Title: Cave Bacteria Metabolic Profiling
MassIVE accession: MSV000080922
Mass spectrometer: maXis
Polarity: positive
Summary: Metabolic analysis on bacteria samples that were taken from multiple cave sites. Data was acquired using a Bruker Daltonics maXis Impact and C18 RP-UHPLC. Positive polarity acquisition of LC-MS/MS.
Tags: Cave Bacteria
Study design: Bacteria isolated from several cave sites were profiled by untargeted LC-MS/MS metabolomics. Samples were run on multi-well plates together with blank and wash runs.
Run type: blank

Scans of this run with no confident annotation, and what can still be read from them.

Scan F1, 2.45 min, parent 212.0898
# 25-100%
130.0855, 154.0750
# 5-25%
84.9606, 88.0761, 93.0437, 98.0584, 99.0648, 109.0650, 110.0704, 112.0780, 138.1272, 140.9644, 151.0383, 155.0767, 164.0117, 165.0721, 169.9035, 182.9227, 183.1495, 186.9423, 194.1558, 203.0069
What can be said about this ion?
Fragments with one fitting formula: 99.0648 C3H7N4+, 88.0761 C4H10NO+.

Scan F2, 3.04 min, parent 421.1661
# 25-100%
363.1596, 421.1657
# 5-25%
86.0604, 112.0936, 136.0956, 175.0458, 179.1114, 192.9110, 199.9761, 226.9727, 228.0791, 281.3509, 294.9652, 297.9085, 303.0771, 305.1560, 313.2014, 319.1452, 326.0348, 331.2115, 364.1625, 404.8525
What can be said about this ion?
Fragments with one fitting formula: 136.0956 C5H14NO3+, 86.0604 C4H8NO+.

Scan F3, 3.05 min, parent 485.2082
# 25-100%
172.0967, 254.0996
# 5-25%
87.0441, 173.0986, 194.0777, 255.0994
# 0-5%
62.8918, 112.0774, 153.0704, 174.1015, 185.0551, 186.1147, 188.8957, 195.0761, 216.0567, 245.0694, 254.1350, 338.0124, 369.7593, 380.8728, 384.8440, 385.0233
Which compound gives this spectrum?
Assigned ions: 194.0777 C8H13NNaO3+, 172.0967 C8H14NO3+, 87.0441 C4H7O2+. Tentative composition C20H34N2NaO10+. Confidence 0.89.

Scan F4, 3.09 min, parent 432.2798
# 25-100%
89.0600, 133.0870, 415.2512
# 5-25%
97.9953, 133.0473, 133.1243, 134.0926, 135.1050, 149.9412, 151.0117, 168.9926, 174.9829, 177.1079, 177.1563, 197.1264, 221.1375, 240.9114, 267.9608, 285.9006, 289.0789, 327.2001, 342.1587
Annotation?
Composition C18H42NO10+; not identified further. A better scan would help confirm this. Much of the strong signal is not assigned to this ion.

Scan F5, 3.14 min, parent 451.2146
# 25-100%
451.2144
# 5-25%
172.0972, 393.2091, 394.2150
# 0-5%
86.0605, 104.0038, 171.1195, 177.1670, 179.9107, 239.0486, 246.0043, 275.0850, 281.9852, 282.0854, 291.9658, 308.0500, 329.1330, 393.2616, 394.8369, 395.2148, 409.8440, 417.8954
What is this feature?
Fragments with one fitting formula: 86.0605 C4H8NO+.

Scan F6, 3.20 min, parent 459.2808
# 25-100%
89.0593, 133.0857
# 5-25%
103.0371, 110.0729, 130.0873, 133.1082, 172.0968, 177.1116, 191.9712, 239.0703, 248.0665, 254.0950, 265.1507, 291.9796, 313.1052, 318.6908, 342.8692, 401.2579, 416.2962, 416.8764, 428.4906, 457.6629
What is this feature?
Fragments: 177.1116 C8H17O4+, 133.0857 C6H13O3+, 89.0593 C4H9O2+. Tentatively decaethylene glycol, OCCOCCOCCOCCOCCOCCOCCOCCOCCOCCO (C20H42O11, [M+H]+). Likely class: Organooxygen compounds. Confidence 0.52.
Chance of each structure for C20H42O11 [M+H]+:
decaethylene glycol, OCCOCCOCCOCCOCCOCCOCCOCCOCCOCCO, p=0.52
other, p=0.48

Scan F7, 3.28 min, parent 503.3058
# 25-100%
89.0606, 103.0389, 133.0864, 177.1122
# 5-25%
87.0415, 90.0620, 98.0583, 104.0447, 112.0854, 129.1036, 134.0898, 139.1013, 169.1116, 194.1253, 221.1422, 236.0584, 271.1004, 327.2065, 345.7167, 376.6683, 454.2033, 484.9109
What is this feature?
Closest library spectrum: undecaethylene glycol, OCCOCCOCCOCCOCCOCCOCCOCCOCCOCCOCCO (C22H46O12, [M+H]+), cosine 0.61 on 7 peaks; too weak to name it. Fragments with one fitting formula: 89.0606 C4H9O2+.

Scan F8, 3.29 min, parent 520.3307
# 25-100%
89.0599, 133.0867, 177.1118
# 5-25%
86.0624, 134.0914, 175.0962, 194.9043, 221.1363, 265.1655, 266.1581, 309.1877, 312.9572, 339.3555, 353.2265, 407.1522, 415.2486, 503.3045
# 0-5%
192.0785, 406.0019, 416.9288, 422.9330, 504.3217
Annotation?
Fragments: 177.1118 C8H17O4+, 133.0867 C6H13O3+, 89.0599 C4H9O2+. [M+NH4]+ of C22H46O12, probably undecaethylene glycol, OCCOCCOCCOCCOCCOCCOCCOCCOCCOCCOCCO. Confidence 0.87.
Chance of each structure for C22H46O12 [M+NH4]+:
undecaethylene glycol, OCCOCCOCCOCCOCCOCCOCCOCCOCCOCCOCCO, p=0.87
other, p=0.13

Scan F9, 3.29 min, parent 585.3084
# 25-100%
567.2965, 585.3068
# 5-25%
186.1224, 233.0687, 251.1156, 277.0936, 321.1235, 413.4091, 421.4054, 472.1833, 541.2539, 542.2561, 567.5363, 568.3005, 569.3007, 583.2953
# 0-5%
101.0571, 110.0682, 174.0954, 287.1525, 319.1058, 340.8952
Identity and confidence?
Formula candidates: C34H41N4O5+ 0.12. Neutral losses: H2O to 567.2965.

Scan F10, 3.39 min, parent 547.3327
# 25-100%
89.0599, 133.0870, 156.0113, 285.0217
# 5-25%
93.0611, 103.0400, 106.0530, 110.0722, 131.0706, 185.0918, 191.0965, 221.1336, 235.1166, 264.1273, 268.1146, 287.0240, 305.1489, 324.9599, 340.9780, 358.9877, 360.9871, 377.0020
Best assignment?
Peaks explained: 133.0870 C6H13O3+, 103.0400 C4H7O3+, 89.0599 C4H9O2+. [M+H]+ of C24H50O13, probably dodecaethylene glycol, OCCOCCOCCOCCOCCOCCOCCOCCOCCOCCOCCOCCO.

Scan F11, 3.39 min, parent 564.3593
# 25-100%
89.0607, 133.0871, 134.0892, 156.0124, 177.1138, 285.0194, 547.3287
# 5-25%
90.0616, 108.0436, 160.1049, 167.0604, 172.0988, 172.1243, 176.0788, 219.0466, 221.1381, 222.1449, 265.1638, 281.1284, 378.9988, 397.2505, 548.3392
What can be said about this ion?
Assigned ions: 156.0124 C2H6NO7+, 133.0871 C6H13O3+. Tentative composition C24H54NO13+. Confidence 0.75.

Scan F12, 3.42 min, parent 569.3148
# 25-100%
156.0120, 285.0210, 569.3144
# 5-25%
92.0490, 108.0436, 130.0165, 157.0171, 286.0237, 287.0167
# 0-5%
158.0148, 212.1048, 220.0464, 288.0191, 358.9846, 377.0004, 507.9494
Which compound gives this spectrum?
Tentative composition C24H50NaO13+. This ion alone may not settle the call.

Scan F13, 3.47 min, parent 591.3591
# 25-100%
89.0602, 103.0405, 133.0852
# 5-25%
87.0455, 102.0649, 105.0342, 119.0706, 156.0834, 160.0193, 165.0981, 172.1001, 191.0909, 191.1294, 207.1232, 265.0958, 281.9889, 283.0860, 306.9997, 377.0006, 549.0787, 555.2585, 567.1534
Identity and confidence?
Fragment formulas: 191.1294 C9H19O4+, 191.0909 C8H15O5+, 133.0852 C6H13O3+, 103.0405 C4H7O3+, 89.0602 C4H9O2+, 87.0455 C4H7O2+. Tentatively HO-PEG13-OH, OCCOCCOCCOCCOCCOCCOCCOCCOCCOCCOCCOCCOCCO or a related isomer (C26H54O14, [M+H]+).

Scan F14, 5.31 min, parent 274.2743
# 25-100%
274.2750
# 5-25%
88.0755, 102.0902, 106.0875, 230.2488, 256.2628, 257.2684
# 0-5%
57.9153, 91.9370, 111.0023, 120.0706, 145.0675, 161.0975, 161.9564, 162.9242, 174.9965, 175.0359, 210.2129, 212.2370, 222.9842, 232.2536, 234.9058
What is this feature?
Fragments: 256.2628 C16H34NO+, 230.2488 C14H32NO+, 212.2370 C14H30N+, 106.0875 C4H12NO2+, 102.0902 C5H12NO+, 88.0755 C4H10NO+. Likely formula C16H35NO2 ([M+H]+, ion C16H36NO2+). Confidence 0.81.
Chance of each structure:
Lauryldiethanolamine, CCCCCCCCCCCCN(CCO)CCO as [M+H]+, p=0.26
Palmitic acid, CCCCCCCCCCCCCCCC(=O)O as [M+NH4]+, p=0.16
other, p=0.58

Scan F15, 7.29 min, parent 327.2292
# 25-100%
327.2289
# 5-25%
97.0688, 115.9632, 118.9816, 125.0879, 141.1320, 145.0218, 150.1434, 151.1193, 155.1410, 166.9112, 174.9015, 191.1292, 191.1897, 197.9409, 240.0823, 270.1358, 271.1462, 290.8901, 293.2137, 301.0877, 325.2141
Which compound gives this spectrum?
Tentative composition C20H32NaO2+. This ion alone may not settle the call.

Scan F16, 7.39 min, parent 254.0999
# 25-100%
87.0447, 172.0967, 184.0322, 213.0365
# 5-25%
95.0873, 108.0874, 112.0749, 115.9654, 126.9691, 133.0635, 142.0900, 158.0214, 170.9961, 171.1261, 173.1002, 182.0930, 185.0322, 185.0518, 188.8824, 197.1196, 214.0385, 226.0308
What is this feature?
Fragments with one fitting formula: 95.0873 C7H11+, 87.0447 C4H7O2+.

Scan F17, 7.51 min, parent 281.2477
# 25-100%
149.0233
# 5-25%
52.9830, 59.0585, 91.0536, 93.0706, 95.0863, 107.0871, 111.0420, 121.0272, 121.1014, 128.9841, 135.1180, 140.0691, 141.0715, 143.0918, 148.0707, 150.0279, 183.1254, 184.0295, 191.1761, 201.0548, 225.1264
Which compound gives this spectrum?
Peaks explained: 121.1014 C9H13+, 91.0536 C7H7+. Tentative composition C18H33O2+. Much of the strong signal is not assigned to this ion.

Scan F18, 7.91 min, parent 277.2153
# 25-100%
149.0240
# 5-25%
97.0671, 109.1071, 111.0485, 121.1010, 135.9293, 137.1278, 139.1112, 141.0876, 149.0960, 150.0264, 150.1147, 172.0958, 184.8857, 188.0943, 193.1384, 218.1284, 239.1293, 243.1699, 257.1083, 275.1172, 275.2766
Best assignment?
Tentative composition C18H29O2+. A better scan would help confirm this. Much of the strong signal is not assigned to this ion.

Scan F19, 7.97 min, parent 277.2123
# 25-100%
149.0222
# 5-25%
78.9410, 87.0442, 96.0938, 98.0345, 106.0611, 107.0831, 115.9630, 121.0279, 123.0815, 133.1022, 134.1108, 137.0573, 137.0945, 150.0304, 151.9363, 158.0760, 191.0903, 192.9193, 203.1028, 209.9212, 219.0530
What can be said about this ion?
Composition C16H30NaO2+; not identified further. This ion alone may not settle the call. Much of the strong signal is not assigned to this ion.

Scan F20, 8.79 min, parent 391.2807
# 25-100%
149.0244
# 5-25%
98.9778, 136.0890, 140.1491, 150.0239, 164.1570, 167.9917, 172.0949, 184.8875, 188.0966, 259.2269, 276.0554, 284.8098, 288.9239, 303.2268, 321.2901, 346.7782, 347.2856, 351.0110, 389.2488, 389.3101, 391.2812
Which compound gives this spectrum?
Tentative composition C24H39O4+. A better scan would help confirm this. Much of the strong signal is not assigned to this ion.

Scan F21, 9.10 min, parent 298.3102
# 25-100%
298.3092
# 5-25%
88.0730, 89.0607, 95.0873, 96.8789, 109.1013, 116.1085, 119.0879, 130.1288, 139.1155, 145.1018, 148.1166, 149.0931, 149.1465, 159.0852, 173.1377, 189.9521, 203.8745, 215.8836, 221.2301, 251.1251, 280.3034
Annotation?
Fragments: 280.3034 C19H38N+, 116.1085 C6H14NO+, 109.1013 C8H13+, 95.0873 C7H11+. Tentative composition C19H40NO+.

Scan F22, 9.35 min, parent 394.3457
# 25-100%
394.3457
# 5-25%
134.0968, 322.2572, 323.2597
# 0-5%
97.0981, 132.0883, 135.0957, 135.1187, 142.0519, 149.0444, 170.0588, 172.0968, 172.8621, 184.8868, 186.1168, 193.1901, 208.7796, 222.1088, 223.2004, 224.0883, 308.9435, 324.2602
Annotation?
Main product ions: 135.1187 C10H15+, 134.0968 C9H12N+. [M+H]+ of C28H43N, probably DODPA, CC(C)(C)CC(C)(C)c1ccc(Nc2ccc(C(C)(C)CC(C)(C)C)cc2)cc1.
